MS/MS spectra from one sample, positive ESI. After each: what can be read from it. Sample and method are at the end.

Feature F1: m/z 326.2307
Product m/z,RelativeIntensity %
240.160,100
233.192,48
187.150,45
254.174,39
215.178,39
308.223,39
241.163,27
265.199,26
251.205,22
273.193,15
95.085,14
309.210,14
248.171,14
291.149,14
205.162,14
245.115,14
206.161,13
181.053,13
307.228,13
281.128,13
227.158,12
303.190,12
Tentative composition C18H32NO4+. Some main peaks are unassigned, so the spectrum may be mixed. RT 224 s.

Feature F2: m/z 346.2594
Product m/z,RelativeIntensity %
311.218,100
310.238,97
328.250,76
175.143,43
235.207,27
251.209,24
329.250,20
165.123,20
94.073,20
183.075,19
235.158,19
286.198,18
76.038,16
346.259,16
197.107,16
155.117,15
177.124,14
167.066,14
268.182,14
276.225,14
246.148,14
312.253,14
Tentative composition C18H36NO5+. A better scan would help confirm this. RT 229 s.

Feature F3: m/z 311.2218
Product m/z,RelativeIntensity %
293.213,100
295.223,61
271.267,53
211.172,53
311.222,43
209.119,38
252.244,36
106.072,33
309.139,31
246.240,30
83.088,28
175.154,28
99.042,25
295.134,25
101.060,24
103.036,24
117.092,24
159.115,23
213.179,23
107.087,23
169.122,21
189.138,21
Tentative composition C18H31O4+. Some main peaks are unassigned, so the spectrum may be mixed. RT 231 s.

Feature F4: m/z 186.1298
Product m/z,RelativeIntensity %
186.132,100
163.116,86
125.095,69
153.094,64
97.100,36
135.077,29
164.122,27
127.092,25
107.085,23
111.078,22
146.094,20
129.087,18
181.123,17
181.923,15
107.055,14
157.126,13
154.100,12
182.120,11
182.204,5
Small ions: 97.100 C7H13+. RT 234 s.

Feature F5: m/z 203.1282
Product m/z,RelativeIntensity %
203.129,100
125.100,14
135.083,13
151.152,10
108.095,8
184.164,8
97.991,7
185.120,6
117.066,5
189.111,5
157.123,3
The ion is C10H19O4+. A better scan would help confirm this. RT 235 s.

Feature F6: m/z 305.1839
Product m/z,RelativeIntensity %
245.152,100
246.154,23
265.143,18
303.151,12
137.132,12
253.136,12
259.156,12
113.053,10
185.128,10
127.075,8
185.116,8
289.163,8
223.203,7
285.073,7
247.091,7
Small ions: 137.132 C10H17+. Formula candidates: C17H25N2O3+ (score 0.10, explains 45%). RT 236 s.

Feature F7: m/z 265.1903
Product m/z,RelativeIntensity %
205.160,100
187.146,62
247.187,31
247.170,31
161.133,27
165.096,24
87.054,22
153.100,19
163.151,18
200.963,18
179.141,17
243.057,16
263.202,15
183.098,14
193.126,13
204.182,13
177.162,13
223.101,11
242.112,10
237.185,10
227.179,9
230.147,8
Small ions: 161.133 C12H17+, 87.054 C3H7N2O+. RT 238 s.

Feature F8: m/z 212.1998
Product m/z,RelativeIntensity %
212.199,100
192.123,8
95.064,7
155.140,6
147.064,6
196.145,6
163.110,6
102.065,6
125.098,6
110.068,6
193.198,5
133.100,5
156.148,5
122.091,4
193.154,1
Tentative composition C13H26NO+. A better scan would help confirm this. RT 240 s.

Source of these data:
Sample origin: Homo sapiens
Acquired on: maXis
Study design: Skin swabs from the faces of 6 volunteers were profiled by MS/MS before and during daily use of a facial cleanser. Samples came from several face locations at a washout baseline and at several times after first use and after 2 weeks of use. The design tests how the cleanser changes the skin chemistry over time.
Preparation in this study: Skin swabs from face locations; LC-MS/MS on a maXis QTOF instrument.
Treatment: Colgate facial cleanser
Material: facial skin swab
Time: day 14, 88 hours after use
Data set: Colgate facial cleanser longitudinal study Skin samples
